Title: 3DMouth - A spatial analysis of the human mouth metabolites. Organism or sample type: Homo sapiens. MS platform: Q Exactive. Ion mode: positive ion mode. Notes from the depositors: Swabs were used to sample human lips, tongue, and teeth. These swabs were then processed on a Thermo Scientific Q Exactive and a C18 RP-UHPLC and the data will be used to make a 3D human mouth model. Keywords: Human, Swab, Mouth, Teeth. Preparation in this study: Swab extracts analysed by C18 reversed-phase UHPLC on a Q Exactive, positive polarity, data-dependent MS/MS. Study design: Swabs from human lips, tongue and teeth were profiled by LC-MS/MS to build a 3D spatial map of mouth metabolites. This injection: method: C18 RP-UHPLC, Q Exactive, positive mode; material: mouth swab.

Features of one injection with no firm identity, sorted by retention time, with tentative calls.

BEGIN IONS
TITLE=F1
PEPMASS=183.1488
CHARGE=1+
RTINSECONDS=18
114.092 100 C6H12NO+
86.097 54 C5H12N+
183.149 43 precursor
125.000 37
96.081 29 C6H10N+
136.076 23
137.079 18
123.044 13
174.985 11
156.975 11
112.076 10 C6H10NO+
166.058 8
113.964 7
84.081 7 C5H10N+
165.055 6
100.076 6 C5H10NO+
124.047 6
98.097 6 C6H12N+
119.049 6
140.107 5 C8H14NO+
120.053 5
115.094 5
131.974 5
126.091 4 C7H12NO+
147.044 3
148.047 3
98.985 3
100.112 3
END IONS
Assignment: Likely formula C10H18N2O ([M+H]+, ion C10H19N2O+). This scan alone may not settle the call. (p = 0.73)

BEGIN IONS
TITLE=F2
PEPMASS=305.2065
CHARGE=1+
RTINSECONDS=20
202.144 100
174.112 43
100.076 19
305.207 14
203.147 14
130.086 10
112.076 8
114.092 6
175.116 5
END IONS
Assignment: Ranked ion formulas (unconfirmed): C14H29N2O5+ (80% of fragment height). If right, neutral C14H28N2O5, [M+H]+. Assuming C14H29N2O5+: main product ions: 202.144 C10H20NO3+, 174.112 C8H16NO3+, 130.086 C6H12NO2+, 114.092 C6H12NO+, 112.076 C6H10NO+, 100.076 C5H10NO+. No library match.

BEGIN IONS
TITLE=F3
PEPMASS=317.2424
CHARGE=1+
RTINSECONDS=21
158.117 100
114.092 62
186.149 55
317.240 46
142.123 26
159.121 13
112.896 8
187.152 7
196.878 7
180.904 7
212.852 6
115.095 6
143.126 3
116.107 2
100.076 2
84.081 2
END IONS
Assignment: By mass alone: 114.092 C6H12NO+. Ranked ion formulas (unconfirmed): C16H33N2O4+ (60% of fragment height). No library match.

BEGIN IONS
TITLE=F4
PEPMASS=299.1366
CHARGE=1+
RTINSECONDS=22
299.136 100 precursor
180.904 49
114.092 41 C6H12NO+
129.102 38 C6H13N2O+
196.878 32
87.056 21 C3H7N2O+
244.129 21
185.165 18
158.118 16 C8H16NO2+
186.124 14
115.050 14 C4H7N2O2+
282.853 11
116.071 11 C5H10NO2+
84.045 11 C4H6NO+
84.081 11 C5H10N+
214.850 10
130.050 10 C5H8NO3+
147.076 10 C5H11N2O3+
212.855 8
112.897 7
226.118 7
136.064 6 C7H8N2O+•
182.902 6
164.933 4
209.095 4 C8H18O4P+
174.898 4
227.106 3 C8H20O5P+
283.145 3
END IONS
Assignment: Ion formula probably C10H24N2O6P+. Another ion of the same compound would help confirm this. (p = 0.81)

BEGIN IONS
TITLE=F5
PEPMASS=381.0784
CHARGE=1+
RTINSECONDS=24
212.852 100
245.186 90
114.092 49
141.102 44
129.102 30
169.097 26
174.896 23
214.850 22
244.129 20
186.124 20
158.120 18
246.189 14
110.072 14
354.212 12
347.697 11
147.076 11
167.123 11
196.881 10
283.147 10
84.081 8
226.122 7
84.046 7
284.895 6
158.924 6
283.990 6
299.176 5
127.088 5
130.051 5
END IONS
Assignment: Likely inorganic or metal-containing ion. This scan alone may not settle the call. (p = 0.78)

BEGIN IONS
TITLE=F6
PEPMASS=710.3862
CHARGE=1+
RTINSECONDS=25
157.097 100 C7H13N2O2+
710.382 93 precursor
129.102 67 C6H13N2O+
283.176 65
185.092 51 C8H13N2O3+
380.229 49
467.261 44
244.129 40 C10H18N3O4+
186.124 29 C8H16N3O2+
264.134 21 C13H18N3O3+
147.078 15
155.083 13
381.232 12
468.264 11
126.055 11 C6H8NO2+
339.166 11
282.149 11 C18H20NO2+
284.179 10
526.298 9 C23H40N7O7+
127.087 8 C6H11N2O+
195.116 7
158.101 7
186.098 7
174.896 7
84.081 7 C5H10N+
692.377 6 C31H50N9O9+
283.148 6
372.223 6
END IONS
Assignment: Likely formula C31H51N9O10 ([M+H]+, ion C31H52N9O10+). (p = 0.85).
Ranked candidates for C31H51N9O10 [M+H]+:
  NCCCCC(NC(=O)CNC(=O)C1CCCN1C(=O)C1CCCN1C(=O)C(N)CO)C(=O)N1CCCC1C(=O)NC(CCC(N)=O)C(=O)O (in silico), p=0.19
  other, p=0.81

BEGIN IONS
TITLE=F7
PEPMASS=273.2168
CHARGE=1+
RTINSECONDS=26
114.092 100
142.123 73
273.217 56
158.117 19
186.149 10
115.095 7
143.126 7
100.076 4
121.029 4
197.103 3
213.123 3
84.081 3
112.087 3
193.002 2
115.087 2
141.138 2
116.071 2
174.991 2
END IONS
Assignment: Ranked ion formulas (unconfirmed): C14H29N2O3+ (68% of fragment height). If right, neutral C14H28N2O3, [M+H]+. Assuming C14H29N2O3+: fragments: 186.149 C10H20NO2+, 158.117 C8H16NO2+, 142.123 C8H16NO+, 114.092 C6H12NO+, 100.076 C5H10NO+. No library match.

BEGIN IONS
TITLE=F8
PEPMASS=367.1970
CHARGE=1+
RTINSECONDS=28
127.087 100 C6H11N2O+
155.081 78
213.123 60 C10H17N2O3+
252.134 20 C12H18N3O3+
238.120 10
116.071 9 C5H10NO2+
214.127 9
367.197 9 precursor
128.090 8
156.085 7
176.128 6 C8H18NO3+
253.137 3
158.117 3
212.852 3
114.092 3
224.139 3
289.211 2
195.113 2
310.176 2
END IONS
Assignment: [M+H]+ of C17H26N4O5; probably NCC(=O)N1CCCC1C(=O)N1CCCC1C(=O)N1CCCC1C(=O)O or a near isomer. Likely class: Polypeptides. (p = 0.74).
Ranked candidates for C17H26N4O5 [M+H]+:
  NCC(=O)N1CCCC1C(=O)N1CCCC1C(=O)N1CCCC1C(=O)O, p=0.74
  other, p=0.26
